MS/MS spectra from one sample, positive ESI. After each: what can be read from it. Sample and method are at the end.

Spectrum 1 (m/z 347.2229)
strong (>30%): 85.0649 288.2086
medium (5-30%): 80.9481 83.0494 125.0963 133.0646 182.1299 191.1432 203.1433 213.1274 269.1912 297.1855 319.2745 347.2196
Ion formula probably C21H31O4+. RT 4.6 min.
Peak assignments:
- 347.2196 C21H31O4+ (precursor)
- 297.1855 C20H25O2+
- 288.2086 C19H28O2+•
- 269.1912 C19H25O+
- 213.1274 C15H17O+
- 203.1433 C14H19O+
- 191.1432 C13H19O+
- 133.0646 C9H9O+
- 125.0963 C8H13O+
- 85.0649 C5H9O+
- 83.0494 C5H7O+

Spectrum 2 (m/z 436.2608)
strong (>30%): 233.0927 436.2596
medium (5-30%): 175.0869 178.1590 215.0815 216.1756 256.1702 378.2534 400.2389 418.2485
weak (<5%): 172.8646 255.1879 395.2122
C26H34N3O3+; most likely C26H33N3O3 as [M+H]+. No structure assigned. RT 4.7 min.
Peak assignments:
- 436.2596 C26H34N3O3+ (precursor)
- 418.2485 C26H32N3O2+
- 400.2389 C26H30N3O+
- 378.2534 C24H32N3O+
- 256.1702 C17H22NO+
- 233.0927 C12H13N2O3+
- 216.1756 C15H22N+
- 215.0815 C12H11N2O2+
- 178.1590 C12H20N+
- 175.0869 C10H11N2O+

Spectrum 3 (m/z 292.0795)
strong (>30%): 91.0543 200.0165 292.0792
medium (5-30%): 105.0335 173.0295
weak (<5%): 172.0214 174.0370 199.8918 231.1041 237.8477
Ion formula probably C18H14NOS+. RT 4.7 min.
Peak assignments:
- 292.0792 C18H14NOS+ (precursor)
- 200.0165 C11H6NOS+
- 174.0370 C10H8NS+
- 173.0295 C10H7NS+•
- 172.0214 C10H6NS+
- 105.0335 C7H5O+
- 91.0543 C7H7+

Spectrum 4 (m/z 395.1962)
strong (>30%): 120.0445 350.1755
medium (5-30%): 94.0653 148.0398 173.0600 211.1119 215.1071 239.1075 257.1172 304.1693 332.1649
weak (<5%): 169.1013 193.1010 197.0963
Ion formula probably C23H27N2O4+. This ion alone may not settle the call. RT 4.7 min.
Peak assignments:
- 350.1755 C22H24NO3+
- 332.1649 C22H22NO2+
- 304.1693 C21H22NO+
- 257.1172 C16H17O3+
- 239.1075 C16H15O2+
- 215.1071 C14H15O2+
- 211.1119 C15H15O+
- 197.0963 C14H13O+
- 173.0600 C11H9O2+
- 169.1013 C13H13+
- 148.0398 C8H6NO2+
- 120.0445 C7H6NO+
- 94.0653 C6H8N+

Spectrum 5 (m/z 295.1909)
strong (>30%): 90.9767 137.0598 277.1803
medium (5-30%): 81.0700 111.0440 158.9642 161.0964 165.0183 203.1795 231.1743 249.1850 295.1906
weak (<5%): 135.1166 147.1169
C17H27O4+; most likely C17H26O4 as [M+H]+. No structure assigned. RT 4.7 min.
Peak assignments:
- 295.1906 C17H27O4+ (precursor)
- 277.1803 C17H25O3+
- 249.1850 C16H25O2+
- 231.1743 C16H23O+
- 203.1795 C15H23+
- 161.0964 C11H13O+
- 147.1169 C11H15+
- 137.0598 C8H9O2+
- 135.1166 C10H15+
- 111.0440 C6H7O2+
- 81.0700 C6H9+

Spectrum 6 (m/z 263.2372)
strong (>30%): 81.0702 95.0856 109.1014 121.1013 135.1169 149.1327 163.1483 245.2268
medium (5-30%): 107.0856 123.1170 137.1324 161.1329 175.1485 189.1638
A weak lead: FA 18:2, C18H32O2, [M+H-H2O]+. RT 4.9 min.
Peak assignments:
- 245.2268 C18H29+
- 189.1638 C14H21+
- 175.1485 C13H19+
- 163.1483 C12H19+
- 161.1329 C12H17+
- 149.1327 C11H17+
- 137.1324 C10H17+
- 135.1169 C10H15+
- 123.1170 C9H15+
- 121.1013 C9H13+
- 109.1014 C8H13+
- 107.0856 C8H11+
- 95.0856 C7H11+
- 81.0702 C6H9+

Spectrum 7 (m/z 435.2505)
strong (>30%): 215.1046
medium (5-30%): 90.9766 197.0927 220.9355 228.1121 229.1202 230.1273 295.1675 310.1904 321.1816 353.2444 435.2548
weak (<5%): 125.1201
No formula scored well. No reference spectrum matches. RT 5.0 min.

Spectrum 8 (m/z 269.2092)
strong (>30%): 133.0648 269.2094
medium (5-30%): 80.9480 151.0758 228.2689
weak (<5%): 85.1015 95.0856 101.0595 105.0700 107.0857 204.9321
The ion is C14H30NaO3+. This ion alone may not settle the call. RT 5.0 min.

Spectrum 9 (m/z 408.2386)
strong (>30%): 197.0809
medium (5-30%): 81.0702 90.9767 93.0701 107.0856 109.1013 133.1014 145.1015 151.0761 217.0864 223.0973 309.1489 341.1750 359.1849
Ion formula probably C22H34NO6+. RT 5.0 min.
Peak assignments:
- 359.1849 C21H27O5+
- 341.1750 C21H25O4+
- 309.1489 C20H21O3+
- 223.0973 C12H15O4+
- 217.0864 C13H13O3+
- 197.0809 C10H13O4+
- 151.0761 C9H11O2+
- 145.1015 C11H13+
- 133.1014 C10H13+
- 109.1013 C8H13+
- 107.0856 C8H11+
- 93.0701 C7H9+
- 81.0702 C6H9+

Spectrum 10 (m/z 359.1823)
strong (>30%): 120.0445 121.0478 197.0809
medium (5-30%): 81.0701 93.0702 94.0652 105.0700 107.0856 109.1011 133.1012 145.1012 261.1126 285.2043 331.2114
Ion formula probably C19H28NaO5+. The call may need more than this one scan. RT 5.0 min.
Peak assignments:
- 261.1126 C15H17O4+
- 197.0809 C10H13O4+
- 145.1012 C11H13+
- 133.1012 C10H13+
- 109.1011 C8H13+
- 107.0856 C8H11+
- 105.0700 C8H9+
- 93.0702 C7H9+
- 81.0701 C6H9+

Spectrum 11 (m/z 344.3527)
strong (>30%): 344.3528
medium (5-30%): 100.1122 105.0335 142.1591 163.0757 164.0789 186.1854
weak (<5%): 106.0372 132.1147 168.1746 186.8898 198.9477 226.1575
C21H46NO2+; most likely C21H45NO2 as [M+H]+. No structure assigned. RT 5.1 min.
Peak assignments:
- 344.3528 C21H46NO2+ (precursor)
- 186.1854 C11H24NO+
- 168.1746 C11H22N+
- 142.1591 C9H20N+
- 100.1122 C6H14N+
Structure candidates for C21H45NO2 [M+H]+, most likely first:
- CCCCCCCCCCOCC(O)CN(CCCC)CCCC (in silico) 11%
- not listed 89%

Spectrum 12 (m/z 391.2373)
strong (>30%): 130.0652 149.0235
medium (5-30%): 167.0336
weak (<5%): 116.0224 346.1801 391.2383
Small ions: 130.0652 C9H8N+. Commonly read as 130.0652 (indole methylene), though other structures fit. Formula candidates: C17H35N4O4S+ 0.46. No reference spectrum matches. RT 5.1 min.

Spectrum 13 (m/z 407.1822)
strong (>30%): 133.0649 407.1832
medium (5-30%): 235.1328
Ion formula probably C23H28NaO5+. Likely class: Benzene and substituted derivatives. RT 5.1 min.
Peak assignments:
- 407.1832 C23H28NaO5+ (precursor)
- 235.1328 C14H19O3+
- 133.0649 C9H9O+

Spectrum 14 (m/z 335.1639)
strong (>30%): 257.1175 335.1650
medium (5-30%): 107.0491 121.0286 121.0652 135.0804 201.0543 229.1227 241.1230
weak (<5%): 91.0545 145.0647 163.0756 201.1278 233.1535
Losses from the precursor: C6H6 to 257.1175. Formula candidates: C22H23O3+ 0.87. Assuming C22H23O3+: fragments: 257.1175 C16H17O3+, 241.1230 C16H17O2+, 229.1227 C15H17O2+, 201.0543 C12H9O3+, 163.0756 C10H11O2+, 135.0804 C9H11O+, 121.0652 C8H9O+, 121.0286 C7H5O2+, 107.0491 C7H7O+, 91.0545 C7H7+. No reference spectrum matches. RT 5.1 min.

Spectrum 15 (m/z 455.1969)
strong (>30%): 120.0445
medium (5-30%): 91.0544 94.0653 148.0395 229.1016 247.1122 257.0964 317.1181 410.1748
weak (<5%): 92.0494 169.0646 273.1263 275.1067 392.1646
Losses from the precursor: CH3NO to 410.1748. Formula candidates: C28H27N2O4+ 0.71. If right, neutral C28H26N2O4, [M+H]+. Assuming C28H27N2O4+: assigned ions: 410.1748 C27H24NO3+, 317.1181 C21H17O3+, 257.0964 C19H13O+, 247.1122 C18H15O+, 229.1016 C18H13+, 148.0395 C8H6NO2+, 120.0445 C7H6NO+, 94.0653 C6H8N+, 92.0494 C6H6N+, 91.0544 C7H7+. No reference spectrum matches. RT 5.2 min.

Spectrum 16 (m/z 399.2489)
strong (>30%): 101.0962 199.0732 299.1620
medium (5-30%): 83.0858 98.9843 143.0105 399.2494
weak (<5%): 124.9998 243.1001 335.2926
[M+H]+ of C18H39O7P; probably Tri(butoxyethyl)phosphate, CCCCOCCOP(=O)(OCCOCCCC)OCCOCCCC or a near isomer. Likely class: Organic phosphoric acids and derivatives. RT 5.2 min.
Peak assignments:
- 399.2494 C18H40O7P+ (precursor)
- 299.1620 C12H28O6P+
- 199.0732 C6H16O5P+
- 143.0105 C2H8O5P+
- 124.9998 C2H6O4P+
- 101.0962 C6H13O+
- 98.9843 H4O4P+
- 83.0858 C6H11+
Structure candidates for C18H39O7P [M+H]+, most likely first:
- Tri(butoxyethyl)phosphate, CCCCOCCOP(=O)(OCCOCCCC)OCCOCCCC 39%
- not listed 61%

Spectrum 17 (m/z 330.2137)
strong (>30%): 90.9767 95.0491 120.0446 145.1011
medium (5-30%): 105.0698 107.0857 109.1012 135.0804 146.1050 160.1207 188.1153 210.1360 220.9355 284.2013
Ion formula probably C21H29O3+. What was isolated is the M+1 isotope of that ion. RT 5.2 min.

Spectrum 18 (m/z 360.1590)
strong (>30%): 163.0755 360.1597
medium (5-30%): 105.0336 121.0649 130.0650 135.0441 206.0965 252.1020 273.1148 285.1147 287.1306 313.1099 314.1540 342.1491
Ion formula probably C23H22NO3+. RT 5.3 min.
Peak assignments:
- 360.1597 C23H22NO3+ (precursor)
- 342.1491 C23H20NO2+
- 314.1540 C22H20NO+
- 313.1099 C21H15NO2+•
- 287.1306 C20H17NO+•
- 285.1147 C20H15NO+•
- 273.1148 C19H15NO+•
- 252.1020 C16H14NO2+
- 206.0965 C15H12N+
- 163.0755 C10H11O2+
- 135.0441 C8H7O2+
- 130.0650 C9H8N+
- 121.0649 C8H9O+
- 105.0336 C7H5O+

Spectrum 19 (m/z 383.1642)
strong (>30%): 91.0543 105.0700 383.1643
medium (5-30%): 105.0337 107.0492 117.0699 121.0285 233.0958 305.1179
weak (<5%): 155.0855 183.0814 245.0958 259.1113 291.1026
C26H23O3+; most likely C26H22O3 as [M+H]+. No structure assigned. RT 5.3 min.
Peak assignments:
- 383.1643 C26H23O3+ (precursor)
- 305.1179 C20H17O3+
- 291.1026 C19H15O3+
- 259.1113 C19H15O+
- 245.0958 C18H13O+
- 233.0958 C17H13O+
- 183.0814 C13H11O+
- 155.0855 C12H11+
- 121.0285 C7H5O2+
- 117.0699 C9H9+
- 107.0492 C7H7O+
- 105.0700 C8H9+
- 105.0337 C7H5O+
- 91.0543 C7H7+

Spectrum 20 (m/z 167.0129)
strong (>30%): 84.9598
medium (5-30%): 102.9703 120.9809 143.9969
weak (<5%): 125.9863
Reads as calcium adduct ion (CaC5H7N2O2+). RT 5.4 min.

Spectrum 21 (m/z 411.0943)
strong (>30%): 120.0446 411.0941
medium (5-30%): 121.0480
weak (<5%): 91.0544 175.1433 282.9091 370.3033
Small ions: 91.0544 C7H7+. Formula candidates: C19H15N4O7+ 0.09. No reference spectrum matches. RT 5.4 min.

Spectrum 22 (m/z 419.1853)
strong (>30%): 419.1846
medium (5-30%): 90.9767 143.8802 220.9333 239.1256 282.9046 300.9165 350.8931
Ion formula probably C24H28NaO5+. This ion alone may not settle the call. RT 5.5 min.

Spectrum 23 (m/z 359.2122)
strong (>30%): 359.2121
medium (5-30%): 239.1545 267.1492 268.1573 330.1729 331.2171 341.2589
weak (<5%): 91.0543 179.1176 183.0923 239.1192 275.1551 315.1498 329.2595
C24H27N2O+; most likely C24H26N2O as [M+H]+. No structure assigned. RT 5.5 min.
Peak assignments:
- 359.2121 C24H27N2O+ (precursor)
- 331.2171 C23H27N2+
- 330.1729 C22H22N2O+•
- 315.1498 C21H19N2O+
- 275.1551 C19H19N2+
- 268.1573 C17H20N2O+•
- 267.1492 C17H19N2O+
- 239.1545 C16H19N2+
- 183.0923 C12H11N2+
- 179.1176 C10H15N2O+
- 91.0543 C7H7+

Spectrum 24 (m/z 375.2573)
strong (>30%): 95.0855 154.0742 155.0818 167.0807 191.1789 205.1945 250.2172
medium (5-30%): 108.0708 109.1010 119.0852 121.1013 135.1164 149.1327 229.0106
Small ions: 155.0818 C7H11N2O2+, 149.1327 C11H17+, 135.1164 C10H15+, 121.1013 C9H13+, 119.0852 C9H11+, 109.1010 C8H13+, 95.0855 C7H11+. No formula scored well. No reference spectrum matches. RT 5.5 min.

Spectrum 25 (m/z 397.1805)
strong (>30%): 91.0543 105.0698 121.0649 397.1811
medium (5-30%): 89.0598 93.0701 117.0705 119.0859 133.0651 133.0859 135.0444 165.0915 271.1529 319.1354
Formula candidates: C27H25O3+ 0.84. Assuming C27H25O3+: main product ions: 165.0915 C10H13O2+, 135.0444 C8H7O2+, 133.0651 C9H9O+, 121.0649 C8H9O+, 119.0859 C9H11+, 117.0705 C9H9+, 105.0698 C8H9+, 93.0701 C7H9+, 91.0543 C7H7+. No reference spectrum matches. RT 5.6 min.

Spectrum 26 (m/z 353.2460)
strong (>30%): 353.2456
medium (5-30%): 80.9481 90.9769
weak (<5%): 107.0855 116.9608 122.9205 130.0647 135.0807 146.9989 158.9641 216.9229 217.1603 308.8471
Ion formula probably C22H34NaO2+. This ion alone may not settle the call. RT 6.1 min.

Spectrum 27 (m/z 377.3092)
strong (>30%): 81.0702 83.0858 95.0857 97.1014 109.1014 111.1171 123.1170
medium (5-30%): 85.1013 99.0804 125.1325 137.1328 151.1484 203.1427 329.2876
Formula candidates: C21H45O3S+ 0.73. If right, neutral C21H44O3S, [M+H]+. Assuming C21H45O3S+: assigned ions: 329.2876 C20H41OS+, 151.1484 C11H19+, 137.1328 C10H17+, 125.1325 C9H17+, 123.1170 C9H15+, 111.1171 C8H15+, 109.1014 C8H13+, 99.0804 C6H11O+, 97.1014 C7H13+, 95.0857 C7H11+, 85.1013 C6H13+, 83.0858 C6H11+, 81.0702 C6H9+. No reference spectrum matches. RT 6.3 min.

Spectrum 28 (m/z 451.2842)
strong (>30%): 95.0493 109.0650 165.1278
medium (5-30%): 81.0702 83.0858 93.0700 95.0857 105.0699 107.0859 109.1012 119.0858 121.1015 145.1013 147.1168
Ion formula probably C29H39O4+. RT 6.3 min.
Peak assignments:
- 165.1278 C11H17O+
- 147.1168 C11H15+
- 145.1013 C11H13+
- 121.1015 C9H13+
- 119.0858 C9H11+
- 109.1012 C8H13+
- 109.0650 C7H9O+
- 107.0859 C8H11+
- 105.0699 C8H9+
- 95.0857 C7H11+
- 95.0493 C6H7O+
- 93.0700 C7H9+
- 83.0858 C6H11+
- 81.0702 C6H9+

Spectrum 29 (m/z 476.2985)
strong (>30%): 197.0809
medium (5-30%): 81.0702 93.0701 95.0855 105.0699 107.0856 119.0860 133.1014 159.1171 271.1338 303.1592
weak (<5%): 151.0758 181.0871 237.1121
Small ions: 159.1171 C12H15+, 133.1014 C10H13+, 119.0860 C9H11+, 107.0856 C8H11+, 105.0699 C8H9+, 95.0855 C7H11+, 93.0701 C7H9+, 81.0702 C6H9+. No formula scored well. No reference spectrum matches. RT 6.5 min.

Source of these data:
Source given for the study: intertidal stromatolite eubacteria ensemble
Acquired on: Q Exactive
Preparation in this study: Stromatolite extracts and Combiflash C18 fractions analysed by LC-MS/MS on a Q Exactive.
Setting: intertidal pool
Title: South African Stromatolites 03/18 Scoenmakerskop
